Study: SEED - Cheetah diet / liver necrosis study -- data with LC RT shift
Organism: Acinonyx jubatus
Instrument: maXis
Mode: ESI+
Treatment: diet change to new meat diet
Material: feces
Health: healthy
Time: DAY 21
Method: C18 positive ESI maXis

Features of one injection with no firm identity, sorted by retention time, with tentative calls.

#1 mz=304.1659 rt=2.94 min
72.0797,14; 107.0867,9; 130.0659,24 C9H8N+; 132.0811,50 C9H10N+; 133.0834,8; 143.1158,8; 144.0806,38 C10H10N+; 146.0606,12 C9H8NO+; 149.0970,7; 159.0911,100 C10H11N2+; 160.0954,15; 170.0600,19 C11H8NO+; 188.0703,31 C11H10NO2+; 203.1348,10
Identity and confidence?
Likely tryptophylvaline, CC(C)C(NC(=O)C(N)Cc1c[nH]c2ccccc12)C(=O)O or a close isomer (C16H21N3O3, [M+H]+). Likely class: Carboxylic acids and derivatives. Estimated probability 0.71.
Structure candidates for C16H21N3O3 [M+H]+, most likely first: 71% tryptophylvaline, CC(C)C(NC(=O)C(N)Cc1c[nH]c2ccccc12)C(=O)O; 29% none of these

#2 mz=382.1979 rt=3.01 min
86.0974,5; 87.0548,5 C3H7N2O+; 110.0721,5 C5H8N3+; 116.0695,3; 119.0498,4; 120.0795,6; 135.0677,4; 136.0759,100 C8H10NO+; 137.0797,12; 160.0761,17 C10H10NO+; 176.0727,5; 178.0868,24 C10H12NO2+; 223.1081,84 C11H15N2O3+; 224.1115,14
Best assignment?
[M+H]+ of C18H27N3O6; a weak lead is Ser-Tyr-Ile, CCC(C)C(NC(=O)C(Cc1ccc(O)cc1)NC(=O)C(N)CO)C(=O)O or something close to it. Estimated probability 0.51.
Structure candidates for C18H27N3O6 [M+H]+, most likely first: 17% Ser-Tyr-Ile, CCC(C)C(NC(=O)C(Cc1ccc(O)cc1)NC(=O)C(N)CO)C(=O)O; 13% Ser-Tyr-Leu, CC(C)CC(NC(=O)C(Cc1ccc(O)cc1)NC(=O)C(N)CO)C(=O)O; 70% none of these

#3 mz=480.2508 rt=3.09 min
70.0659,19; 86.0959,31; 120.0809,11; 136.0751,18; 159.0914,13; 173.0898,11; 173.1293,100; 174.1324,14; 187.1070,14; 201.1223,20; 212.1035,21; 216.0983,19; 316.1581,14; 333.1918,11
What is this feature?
Low-mass fragments fit 159.0914 C10H11N2+, 136.0751 C8H10NO+, 120.0809 C8H10N+, 86.0959 C5H12N+.

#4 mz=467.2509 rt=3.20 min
86.0964,50 C5H12N+; 116.0701,14 C5H10NO2+; 120.0805,100 C8H10N+; 148.1130,21; 165.1386,37 C10H17N2+; 176.1072,51 C11H14NO+; 187.1450,50; 195.1494,47 C11H19N2O+; 219.1334,17 C9H19N2O4+; 221.1290,37 C12H17N2O2+; 223.1440,15 C12H19N2O2+; 231.1137,34; 249.1233,22 C13H17N2O3+; 322.2139,17
Best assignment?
Likely formula C22H34N4O7 ([M+H]+, ion C22H35N4O7+). Likely class: Polypeptides. Estimated probability 0.90.
Structure candidates for C22H34N4O7 [M+H]+, most likely first: 11% CC(C)CC(NC(=O)C(NC(=O)C(N)Cc1ccccc1)C(C)O)C(=O)NC(CO)C(=O)O (in silico); 4% CCC(C)C(NC(=O)C(NC(=O)C(N)Cc1ccccc1)C(C)O)C(=O)NC(CO)C(=O)O (in silico); 85% none of these

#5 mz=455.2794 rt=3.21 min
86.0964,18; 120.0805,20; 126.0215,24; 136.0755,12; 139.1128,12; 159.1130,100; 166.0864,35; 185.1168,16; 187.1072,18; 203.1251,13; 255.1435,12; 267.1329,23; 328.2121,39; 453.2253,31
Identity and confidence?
Low-mass fragments fit 166.0864 C9H12NO2+, 159.1130 C7H15N2O2+, 136.0755 C8H10NO+, 120.0805 C8H10N+, 86.0964 C5H12N+.

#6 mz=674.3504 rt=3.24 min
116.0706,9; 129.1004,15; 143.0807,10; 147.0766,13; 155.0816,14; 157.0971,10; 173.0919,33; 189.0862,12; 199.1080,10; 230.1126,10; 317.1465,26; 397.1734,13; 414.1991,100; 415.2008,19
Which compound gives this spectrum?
Low-mass fragments fit 173.0919 C7H13N2O3+, 157.0971 C7H13N2O2+, 155.0816 C7H11N2O2+, 147.0766 C5H11N2O3+, 116.0706 C5H10NO2+.

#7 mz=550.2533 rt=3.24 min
86.0952,6; 116.0710,8 C5H10NO2+; 136.0755,100 C8H10NO+; 137.0786,9; 188.0706,13 C11H10NO2+; 189.0883,11; 197.1307,9; 205.0964,11 C11H13N2O2+; 223.1088,37; 224.1096,7; 225.1232,14 C11H17N2O3+; 239.1034,9; 312.1544,10 C14H22N3O5+; 429.2089,6
Annotation?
Ion formula probably C25H36N5O9+. Estimated probability 0.61.

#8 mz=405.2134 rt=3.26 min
72.0811,7 C4H10N+; 120.0808,5 C8H10N+; 128.1075,12 C7H14NO+; 130.0645,6 C9H8N+; 144.0805,4; 146.0606,16 C9H8NO+; 159.0918,17 C10H11N2+; 173.1275,20 C8H17N2O2+; 188.0706,100 C11H10NO2+; 189.0732,14; 201.1232,4 C9H17N2O3+; 205.0969,26 C11H13N2O2+; 206.1002,5; 306.1444,15 C15H20N3O4+
Which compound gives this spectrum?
Likely CC(C)C(N)C(=O)NC(C(=O)NC(Cc1c[nH]c2ccccc12)C(=O)O)C(C)O or a close isomer (C20H28N4O5, [M+H]+). Likely class: Polypeptides. Estimated probability 0.73.
Structure candidates for C20H28N4O5 [M+H]+, most likely first: 73% CC(C)C(N)C(=O)NC(C(=O)NC(Cc1c[nH]c2ccccc12)C(=O)O)C(C)O; 27% none of these

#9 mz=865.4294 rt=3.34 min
173.0912,49 C7H13N2O3+; 189.0854,41; 215.1378,100; 235.1077,34 C12H15N2O3+; 300.1211,33 C15H16N4O3+•; 302.1714,87; 399.1884,30; 447.1877,52; 465.1937,50; 546.2559,76 C26H36N5O8+; 564.2664,46; 633.2836,63; 651.2980,68; 865.4306,70 precursor
Annotation?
Ion formula probably C39H61N8O14+. Estimated probability 0.69.

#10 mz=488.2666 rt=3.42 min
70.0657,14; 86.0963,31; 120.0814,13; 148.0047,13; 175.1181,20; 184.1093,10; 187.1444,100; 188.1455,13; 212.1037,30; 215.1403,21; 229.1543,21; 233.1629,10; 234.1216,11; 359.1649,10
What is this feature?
Low-mass fragments fit 86.0963 C5H12N+.

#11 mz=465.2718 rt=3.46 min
72.0813,14 C4H10N+; 101.0707,13 C4H9N2O+; 110.0705,14 C5H8N3+; 120.0810,60 C8H10N+; 126.0227,17; 128.1073,27 C7H14NO+; 155.1189,15; 166.0878,17; 173.1288,100 C8H17N2O2+; 182.1293,17 C9H16N3O+; 183.1131,61 C9H15N2O2+; 201.1246,39; 265.1542,19 C14H21N2O3+; 342.2284,21
Identity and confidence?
Ion formula probably C23H37N4O6+. A better scan would help confirm this. Estimated probability 0.75.

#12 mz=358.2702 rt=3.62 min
86.0965,100 C5H12N+; 87.0982,6; 110.0719,6 C5H8N3+; 116.0702,4; 119.0508,3; 120.0796,6; 132.1024,6 C6H14NO2+; 165.0887,3; 199.1810,37 C11H23N2O+; 200.1829,6; 227.1702,4; 245.1838,16; 277.0465,17; 312.1816,6
Which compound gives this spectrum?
Likely formula C18H35N3O4 ([M+H]+, ion C18H36N3O4+). Estimated probability 0.96.
Structure candidates for C18H35N3O4 [M+H]+, most likely first: 15% Leu-leu-leu, CC(C)CC(N)C(=O)NC(CC(C)C)C(=O)NC(CC(C)C)C(=O)O; 4% Ile-Ile-Ile, CCC(C)C(N)C(=O)NC(C(=O)NC(C(=O)O)C(C)CC)C(C)CC; 81% none of these

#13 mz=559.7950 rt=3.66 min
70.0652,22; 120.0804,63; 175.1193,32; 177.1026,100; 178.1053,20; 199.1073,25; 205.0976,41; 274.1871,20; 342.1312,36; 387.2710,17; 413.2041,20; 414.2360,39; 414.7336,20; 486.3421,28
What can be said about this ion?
Low-mass fragments fit 120.0804 C8H10N+, 70.0652 C4H8N+.

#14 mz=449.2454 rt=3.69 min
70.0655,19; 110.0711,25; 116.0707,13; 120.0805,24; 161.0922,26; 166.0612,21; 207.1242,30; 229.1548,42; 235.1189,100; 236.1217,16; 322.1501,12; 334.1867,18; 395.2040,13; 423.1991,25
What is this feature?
Probably not a sample metabolite as such: magnesium adduct ion, MgC17H37N4O8+. Estimated probability 0.81.

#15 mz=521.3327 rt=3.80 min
86.0963,36 C5H12N+; 136.0769,3; 165.0509,2; 180.1045,3; 182.0814,5 C9H12NO3+; 199.1817,67; 200.1830,9; 227.1746,50 C12H23N2O2+; 228.1801,9; 271.0600,100 C15H11O5+; 272.0624,20; 277.1154,3; 295.1651,19 C15H23N2O4+; 296.1676,4
Best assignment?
Likely formula C27H44N4O6 ([M+H]+, ion C27H45N4O6+). A better scan would help confirm this. Estimated probability 0.91.

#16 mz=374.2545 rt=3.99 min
85.0282,18 C4H5O2+; 93.0694,11 C7H9+; 97.0644,14 C6H9O+; 107.0853,7 C8H11+; 109.1015,11 C8H13+; 120.0800,7 C8H10N+; 127.1117,17 C8H15O+; 135.1160,72 C10H15+; 144.1003,16; 153.1264,32 C10H17O+; 162.1149,7; 171.1371,14 C10H19O2+; 297.1696,21 C16H25O5+; 374.2539,100 precursor
Best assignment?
Ion formula probably C19H36NO6+. Estimated probability 0.81.

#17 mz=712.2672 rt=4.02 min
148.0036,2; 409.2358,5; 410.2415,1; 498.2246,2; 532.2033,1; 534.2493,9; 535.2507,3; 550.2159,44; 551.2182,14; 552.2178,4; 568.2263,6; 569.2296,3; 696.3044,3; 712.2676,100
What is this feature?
Unknown.

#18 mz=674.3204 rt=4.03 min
126.0217,11 C2H8NO3S+; 209.1324,73 C16H17+; 210.1362,14; 315.2108,11 C24H27+; 333.2216,64 C24H29O+; 334.2249,18; 351.2323,56 C24H31O2+; 352.2359,16; 369.2436,9; 458.2360,17; 476.2461,100 C26H38NO5S+; 477.2506,36; 478.2501,11; 494.2566,26 C26H40NO6S+
Which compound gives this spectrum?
Ion formula probably C32H52NO12S+. Estimated probability 0.59.
Structure candidates for C32H51NO12S [M+H]+, most likely first: 8% CC(CCC(=O)NCCS(=O)(=O)O)C1CCC2C3C(O)CC4=CC(=O)CCC4(C)C3CC(OC3OC(CO)C(O)C(O)C3O)C12C (in silico); 4% CC(CCC(=O)NCCS(=O)(=O)O)C1CCC2C3C(OC4OC(CO)C(O)C(O)C4O)CC4=CC(=O)CCC4(C)C3CC(O)C12C (in silico); 88% none of these

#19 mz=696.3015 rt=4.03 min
148.0036,39; 351.2323,7; 391.2222,8; 409.2347,89 C24H34NaO4+; 410.2396,20; 476.2470,12; 498.2274,32 C26H37NNaO5S+; 499.2303,9; 516.2391,12 C26H39NNaO6S+; 534.2487,100 C26H41NNaO7S+; 535.2518,36; 536.2545,9; 571.2880,16 C30H44NaO9+; 696.3013,7 precursor
Which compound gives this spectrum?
Ion formula probably C32H51NNaO12S+. Estimated probability 0.69.
Structure candidates for C32H51NO12S [M+Na]+, most likely first: 12% CC(CCC(=O)NCCS(=O)(=O)O)C1CCC2C3C(O)CC4=CC(=O)CCC4(C)C3CC(OC3OC(CO)C(O)C(O)C3O)C12C (in silico); 3% CC(CCC(=O)NCCS(=O)(=O)O)C1CCC2C3C(OC4OC(CO)C(O)C(O)C4O)CC4=CC(=O)CCC4(C)C3CC(O)C12C (in silico); 85% none of these

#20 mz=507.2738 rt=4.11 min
85.0275,11 C4H5O2+; 126.0207,31; 137.0972,15; 144.1024,19 C7H14NO2+; 162.1117,13 C7H16NO3+; 175.1492,26; 185.1322,23 C14H17+; 203.1431,25 C14H19O+; 213.1221,12; 221.1520,53; 222.1575,12; 382.2585,81 C21H36NO5+; 383.2633,16; 507.2722,100 precursor
Best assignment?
Ion formula probably C23H43N2O8S+. Estimated probability 0.51.

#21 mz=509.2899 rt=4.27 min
85.0291,27 C4H5O2+; 126.0211,60; 144.1016,12 C7H14NO2+; 195.1740,14 C13H23O+; 241.1789,19 C14H25O3+; 259.1907,22 C14H27O4+; 297.2066,20 C17H29O4+; 325.2025,11; 330.1726,21 C16H28NO4S+; 383.2914,15; 384.2762,91; 385.2798,30; 472.2703,9; 509.2873,100 precursor
What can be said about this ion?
Likely formula C23H44N2O8S ([M+H]+, ion C23H45N2O8S+). Likely class: Fatty Acyls. Estimated probability 0.93.
Structure candidates for C23H44N2O8S [M+H]+, most likely first: 22% C[N+](C)(C)CC(CC(=O)[O-])OC(=O)CCCCCCCCCCCCC(=O)NCCS(=O)(=O)O (in silico); 78% none of these

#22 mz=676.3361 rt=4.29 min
126.0218,11 C2H8NO3S+; 208.0628,14 C7H14NO4S+; 227.1436,10 C16H19O+; 253.1596,12; 317.2274,11; 335.2370,83 C24H31O+; 336.2402,25; 353.2473,16 C24H33O2+; 460.2522,71 C22H38NO9+; 461.2539,21; 478.2615,100 C26H40NO5S+; 479.2657,29; 480.2616,9 C22H42NO8S+; 496.2736,10
What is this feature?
Likely formula C32H53NO12S ([M+H]+, ion C32H54NO12S+). Likely class: Steroids and steroid derivatives. Estimated probability 0.83.

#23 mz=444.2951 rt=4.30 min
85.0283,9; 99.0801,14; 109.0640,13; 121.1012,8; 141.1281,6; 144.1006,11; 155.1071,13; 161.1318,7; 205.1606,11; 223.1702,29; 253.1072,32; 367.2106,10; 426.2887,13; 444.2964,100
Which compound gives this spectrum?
Ion formula probably C23H42NO7+.

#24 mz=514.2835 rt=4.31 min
126.0226,22 C2H8NO3S+; 208.0625,12; 209.1332,12 C16H17+; 227.1422,25 C16H19O+; 235.1484,19 C18H19+; 253.1574,14 C18H21O+; 317.2274,17; 335.2374,100 C24H31O+; 336.2397,21; 337.2462,13; 353.2516,28 C21H37O2S+; 354.2508,13; 460.2512,26 C26H38NO4S+; 478.2600,16 C26H40NO5S+
What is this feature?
[M+H]+ of C26H43NO7S; best candidate, uncertain: 7-oxo-taurodeoxycholate, CC(CCC(=O)NCCS(=O)(=O)O)C1CCC2C3C(=O)CC4CC(O)CCC4(C)C3CC(O)C12C. Likely class: Steroids and steroid derivatives. Estimated probability 0.69.
Structure candidates for C26H43NO7S [M+H]+, most likely first: 69% 7-oxo-taurodeoxycholate, CC(CCC(=O)NCCS(=O)(=O)O)C1CCC2C3C(=O)CC4CC(O)CCC4(C)C3CC(O)C12C; 31% none of these

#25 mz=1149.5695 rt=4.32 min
127.0391,16 C6H7O3+; 141.0184,12 C6H5O4+; 145.0511,13; 159.0296,8 C6H7O5+; 169.0502,9 C8H9O4+; 187.0590,34 C8H11O5+; 205.0703,100 C8H13O6+; 241.0698,9 C11H13O6+; 247.0824,11; 421.3496,32; 422.3498,11; 439.3582,51; 440.3582,18; 457.3676,21 C30H49O3+
What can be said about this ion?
[M+H]+ of C55H88O25; a weak lead is CC(=O)OC1C(OC2OC(C)C(O)C(O)C2O)C(C)(C)CC2C3=CCC4C5(C)CCC(OC6OC(C(=O)O)C(O)C(OC7OC(CO)C(O)C7O)C6OC6OC(CO)C(O)C(O)C6O)C(C)(C)C5CCC4(C)C3(C)CC(O)C21CO or something close to it. Estimated probability 0.51.

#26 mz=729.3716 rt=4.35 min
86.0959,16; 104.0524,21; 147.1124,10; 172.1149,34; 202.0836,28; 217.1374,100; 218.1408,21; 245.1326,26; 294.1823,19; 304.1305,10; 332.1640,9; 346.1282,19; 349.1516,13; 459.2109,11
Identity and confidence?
Low-mass fragments fit 147.1124 C6H15N2O2+, 86.0959 C5H12N+.

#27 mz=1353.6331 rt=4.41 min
109.0283,17 C6H5O2+; 127.0390,26 C6H7O3+; 145.0497,11 C6H9O4+; 163.0594,18 C6H11O5+; 169.0487,34 C8H9O4+; 187.0604,75 C8H11O5+; 247.0816,100 C10H15O7+; 379.1238,33 C15H23O11+; 421.3478,30; 439.3574,47 C30H47O2+; 440.3601,16; 457.3677,47 C30H49O3+; 458.3704,13; 615.3900,12
Identity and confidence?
Ion formula probably C63H101O31+. Likely class: Organooxygen compounds. Estimated probability 0.89.

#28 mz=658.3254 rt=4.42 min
126.0223,10 C2H8NO3S+; 199.1803,13; 227.1738,22; 229.1558,10; 335.2354,27 C24H31O+; 336.2426,13; 340.2605,8; 353.2486,52; 354.2488,10 C16H36NO7+; 460.2521,28; 461.2556,9; 478.2614,100 C26H40NO5S+; 479.2632,29; 496.2745,15 C22H42NO11+
Identity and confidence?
Likely formula C32H51NO11S ([M+H]+, ion C32H52NO11S+). Likely class: Steroids and steroid derivatives. Estimated probability 0.84.
Structure candidates for C32H51NO11S [M+H]+, most likely first: 15% CC(CCC(=O)NCCS(=O)(=O)O)C1CCC2C3C(OC4OC(CO)C(O)C(O)C4O)CC4=CC(=O)CCC4(C)C3CCC12C (in silico); 85% none of these

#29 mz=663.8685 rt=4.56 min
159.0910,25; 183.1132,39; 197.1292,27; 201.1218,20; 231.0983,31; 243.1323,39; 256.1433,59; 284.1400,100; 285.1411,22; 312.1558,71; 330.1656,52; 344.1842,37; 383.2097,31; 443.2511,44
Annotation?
Low-mass fragments fit 159.0910 C10H11N2+.
